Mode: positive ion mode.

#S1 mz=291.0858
268.038/8.2,250.734/6.8,231.153/6.8,165.055/14.5 (C9H9O3+ loss of C6H6O3),147.045/10.5 (C9H7O2+ loss of C6H8O4)
139.039/100.0 (C7H7O3+ loss of C8H8O3),123.044/49.8 (C7H7O2+ loss of C8H8O4),67.092/6.3,59.063/5.6
Identity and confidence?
[M+H]+ of C15H14O6, probably epicatechin, Oc1cc(O)c2c(c1)OC(c1ccc(O)c(O)c1)C(O)C2. Likely class: Flavonoids. RT = 1.7 min.
Possible structures for C15H14O6 [M+H]+ (probability): 81% epicatechin, Oc1cc(O)c2c(c1)OC(c1ccc(O)c(O)c1)C(O)C2; 19% not listed

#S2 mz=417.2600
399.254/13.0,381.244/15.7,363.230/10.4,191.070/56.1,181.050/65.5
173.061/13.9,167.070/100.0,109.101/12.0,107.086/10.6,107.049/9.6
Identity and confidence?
Losses from the precursor: 3 H2O to 363.230. Small ions: 109.101 C8H13+, 107.086 C8H11+, 107.049 C7H7O+. Formula candidates: C23H38NaO5+, score 0.11. RT = 4.2 min

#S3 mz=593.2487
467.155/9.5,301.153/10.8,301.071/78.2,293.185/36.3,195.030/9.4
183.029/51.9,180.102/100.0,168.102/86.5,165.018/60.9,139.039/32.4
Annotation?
Small ions: 139.039 C7H7O3+. RT = 4.5 min

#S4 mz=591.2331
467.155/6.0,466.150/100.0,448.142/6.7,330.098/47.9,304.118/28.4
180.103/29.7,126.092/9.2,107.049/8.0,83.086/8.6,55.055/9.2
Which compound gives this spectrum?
Small ions: 126.092 C7H12NO+, 107.049 C7H7O+, 83.086 C6H11+, 55.055 C4H7+. RT = 4.5 min

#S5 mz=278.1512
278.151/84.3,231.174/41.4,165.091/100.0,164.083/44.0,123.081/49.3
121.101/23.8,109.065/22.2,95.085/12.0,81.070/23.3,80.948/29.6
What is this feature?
Formula candidates: C12H25NO4P+, score 0.75. Top candidate: [M+H]+ of C12H24NO4P. Assuming C12H25NO4P+: peaks explained: 123.081 C8H11O+, 121.101 C9H13+, 109.065 C7H9O+, 95.085 C7H11+, 81.070 C6H9+. RT = 4.6 min

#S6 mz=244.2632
244.264/100.0 (C15H34NO+ (precursor)),147.118/5.9,135.117/6.0,109.101/7.4 (C8H13+ loss of C7H21NO),108.090/5.9
95.086/9.7 (C7H11+ loss of C8H23NO),91.910/5.7,71.086/24.9 (C5H11+ loss of C10H23NO),62.061/26.3 (C2H8NO+ loss of C13H26),57.070/20.1 (C4H9+ loss of C11H25NO)
Identity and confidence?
Ion C15H34NO+, likely [M+H]+ of C15H33NO; structure open. RT = 5.1 min.
Possible structures for C15H33NO [M+H]+ (probability): 49% 2-(tridecan-2-ylamino)ethanol, CCCCCCCCCCCC(C)NCCO; 51% not listed

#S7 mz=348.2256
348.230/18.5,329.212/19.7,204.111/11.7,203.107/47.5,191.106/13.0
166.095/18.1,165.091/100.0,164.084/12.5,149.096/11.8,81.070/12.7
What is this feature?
Best ion formula, uncertain: C21H31O4+. The selected precursor is its M+1 isotope peak. RT = 5.5 min

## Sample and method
Sample origin: Rattus norvegicus
Instrument: Q Exactive
Preparation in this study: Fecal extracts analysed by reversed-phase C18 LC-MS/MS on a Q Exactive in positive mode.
Setting: chronic disruption of rhythms
Treatment: control diet
Material: feces
Dataset: ONR Primary - Rat - fecal
MassIVE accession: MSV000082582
